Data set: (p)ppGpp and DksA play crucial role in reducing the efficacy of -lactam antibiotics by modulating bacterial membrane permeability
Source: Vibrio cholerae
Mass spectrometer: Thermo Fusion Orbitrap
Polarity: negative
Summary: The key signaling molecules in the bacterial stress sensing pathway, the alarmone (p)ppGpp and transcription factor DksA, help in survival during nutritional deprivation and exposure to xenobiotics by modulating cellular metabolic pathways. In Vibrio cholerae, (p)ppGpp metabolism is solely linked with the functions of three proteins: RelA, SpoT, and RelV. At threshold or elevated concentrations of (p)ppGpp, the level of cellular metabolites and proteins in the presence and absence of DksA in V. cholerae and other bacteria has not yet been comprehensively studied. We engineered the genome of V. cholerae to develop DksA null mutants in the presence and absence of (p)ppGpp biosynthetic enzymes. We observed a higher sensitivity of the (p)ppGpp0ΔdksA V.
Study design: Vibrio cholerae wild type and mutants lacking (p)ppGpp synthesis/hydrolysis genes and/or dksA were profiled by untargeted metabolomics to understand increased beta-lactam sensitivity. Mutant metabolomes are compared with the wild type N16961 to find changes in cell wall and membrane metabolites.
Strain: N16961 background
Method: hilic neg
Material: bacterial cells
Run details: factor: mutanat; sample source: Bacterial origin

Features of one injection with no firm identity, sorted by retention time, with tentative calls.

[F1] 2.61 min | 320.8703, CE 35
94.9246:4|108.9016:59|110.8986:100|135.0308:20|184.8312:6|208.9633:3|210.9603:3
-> Reads as inorganic or metal-containing ion.

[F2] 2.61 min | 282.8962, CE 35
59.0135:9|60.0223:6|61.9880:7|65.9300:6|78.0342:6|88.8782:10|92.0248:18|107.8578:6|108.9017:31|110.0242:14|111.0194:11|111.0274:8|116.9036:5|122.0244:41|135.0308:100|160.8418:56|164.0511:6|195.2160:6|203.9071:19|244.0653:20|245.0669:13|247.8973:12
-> No confident formula. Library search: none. The spectrum may be mixed.

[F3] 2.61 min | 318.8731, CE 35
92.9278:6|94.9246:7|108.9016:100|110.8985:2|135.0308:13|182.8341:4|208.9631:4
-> Reads as inorganic or metal-containing ion.

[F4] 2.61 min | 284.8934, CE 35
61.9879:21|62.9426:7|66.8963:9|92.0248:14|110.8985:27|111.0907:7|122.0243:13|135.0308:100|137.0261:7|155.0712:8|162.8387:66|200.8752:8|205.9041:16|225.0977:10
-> No confident formula. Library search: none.

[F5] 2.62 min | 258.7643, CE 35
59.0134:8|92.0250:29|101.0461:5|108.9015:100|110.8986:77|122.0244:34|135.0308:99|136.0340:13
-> No confident formula. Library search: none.

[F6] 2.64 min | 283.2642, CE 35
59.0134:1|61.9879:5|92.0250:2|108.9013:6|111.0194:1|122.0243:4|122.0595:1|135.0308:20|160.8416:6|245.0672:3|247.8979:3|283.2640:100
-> Ion formula probably C18H35O2-.

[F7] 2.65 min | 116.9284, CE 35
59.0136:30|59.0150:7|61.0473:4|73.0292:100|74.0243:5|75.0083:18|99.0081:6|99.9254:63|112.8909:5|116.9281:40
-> No confident formula. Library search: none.

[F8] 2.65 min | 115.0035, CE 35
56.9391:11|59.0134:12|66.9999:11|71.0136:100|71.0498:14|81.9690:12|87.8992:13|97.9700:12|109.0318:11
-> Tentatively Fumaric acid, O=C(O)C=CC(=O)O (C4H4O4, [M-H]-). This scan alone may not settle the call. The spectrum may be mixed.
Assigned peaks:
59.0134: C2H3O2- (loss of C2O2)
71.0136: C3H3O2- (loss of CO2)
Chance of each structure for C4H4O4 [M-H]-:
Fumaric acid, O=C(O)C=CC(=O)O (53%)
5,5-dihydroxyfuran-2-one, O=C1C=CC(O)(O)O1 (4%)
not listed (43%)

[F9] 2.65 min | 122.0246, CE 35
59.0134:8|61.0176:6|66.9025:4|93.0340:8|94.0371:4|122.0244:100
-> Ion formula probably C6H4NO2-. This scan alone may not settle the call.

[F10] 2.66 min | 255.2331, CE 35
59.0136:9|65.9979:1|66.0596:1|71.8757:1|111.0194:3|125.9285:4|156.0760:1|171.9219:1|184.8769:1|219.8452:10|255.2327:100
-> Ion C16H31O2-, likely [M-H]- of C16H32O2; structure open.

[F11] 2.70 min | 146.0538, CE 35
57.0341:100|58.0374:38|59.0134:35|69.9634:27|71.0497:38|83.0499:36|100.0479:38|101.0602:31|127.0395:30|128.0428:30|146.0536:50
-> Ion formula probably C6H9O4-. What was isolated is the M+1 isotope of that ion.

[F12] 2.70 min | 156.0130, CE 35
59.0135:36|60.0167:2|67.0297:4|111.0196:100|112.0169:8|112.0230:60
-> Ion C5H3N2O4-, likely [M-H]- of C5H4N2O4; structure open. What was isolated is the M+1 isotope of that ion.

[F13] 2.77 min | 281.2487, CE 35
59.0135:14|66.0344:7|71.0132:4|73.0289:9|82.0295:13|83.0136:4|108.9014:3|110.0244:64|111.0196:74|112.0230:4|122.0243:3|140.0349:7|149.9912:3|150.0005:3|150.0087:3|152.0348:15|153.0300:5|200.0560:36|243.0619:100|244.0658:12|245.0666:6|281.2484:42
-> Ion formula probably C18H33O2-. This scan alone may not settle the call. Some main peaks are unassigned, so the spectrum may be mixed. The spectrum may be mixed.

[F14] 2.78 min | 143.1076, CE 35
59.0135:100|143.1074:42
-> Ion C8H15O2-, likely [M-H]- of C8H16O2; structure open. This scan alone may not settle the call.
Assigned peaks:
59.0135: C2H3O2- (loss of C6H12)
143.1074: precursor
Chance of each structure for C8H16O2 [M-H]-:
Hexyl acetate, CCCCCCOC(C)=O (22%)
not listed (78%)

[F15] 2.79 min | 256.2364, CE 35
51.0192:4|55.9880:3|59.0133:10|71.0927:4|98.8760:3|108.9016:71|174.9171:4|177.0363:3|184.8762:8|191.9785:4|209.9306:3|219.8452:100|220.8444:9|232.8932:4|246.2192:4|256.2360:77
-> Composition C16H31O2-; not identified further. What was isolated is the M+1 isotope of that ion. The spectrum may be mixed.

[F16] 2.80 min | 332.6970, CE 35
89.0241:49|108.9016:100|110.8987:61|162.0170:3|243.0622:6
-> Reads as inorganic or metal-containing ion.

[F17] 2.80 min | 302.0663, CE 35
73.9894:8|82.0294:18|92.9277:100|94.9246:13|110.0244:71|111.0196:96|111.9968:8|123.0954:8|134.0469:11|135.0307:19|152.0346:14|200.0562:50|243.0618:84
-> Ion formula probably C10H13ClN5O4-. This scan alone may not settle the call.

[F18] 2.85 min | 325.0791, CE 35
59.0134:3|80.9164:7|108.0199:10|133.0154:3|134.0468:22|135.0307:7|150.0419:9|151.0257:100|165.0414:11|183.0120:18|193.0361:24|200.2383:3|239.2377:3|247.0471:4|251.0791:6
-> Ion C12H13N4O7-, likely [M-H]- of C12H14N4O7; structure open.
Assigned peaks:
108.0199: C4H2N3O-
135.0307: C5H3N4O-
151.0257: C5H3N4O2-
165.0414: C6H5N4O2-
193.0361: C7H5N4O3-
Chance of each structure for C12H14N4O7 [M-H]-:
CC(=O)OCC1OC(n2cnc3c(=O)[nH]c(=O)[nH]c32)C(O)C1O (29%)
not listed (71%)

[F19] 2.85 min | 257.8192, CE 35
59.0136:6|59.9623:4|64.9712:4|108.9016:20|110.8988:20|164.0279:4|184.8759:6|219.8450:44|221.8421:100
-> Reads as inorganic or metal-containing ion.

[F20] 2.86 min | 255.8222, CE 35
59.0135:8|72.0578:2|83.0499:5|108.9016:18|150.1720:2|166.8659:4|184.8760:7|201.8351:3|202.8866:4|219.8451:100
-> Reads as inorganic or metal-containing ion. The spectrum may be mixed.

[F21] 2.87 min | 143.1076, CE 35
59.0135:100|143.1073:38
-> Ion C8H15O2-, likely [M-H]- of C8H16O2; structure open.
Assigned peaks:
59.0135: C2H3O2- (loss of C6H12)
143.1073: precursor
Chance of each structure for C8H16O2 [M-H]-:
Hexyl acetate, CCCCCCOC(C)=O (25%)
not listed (75%)

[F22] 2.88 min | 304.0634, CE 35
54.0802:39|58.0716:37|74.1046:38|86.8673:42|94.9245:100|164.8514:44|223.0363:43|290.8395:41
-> Ion formula probably C10H13ClN5O4-. What was isolated is the M+2 isotope of that ion.
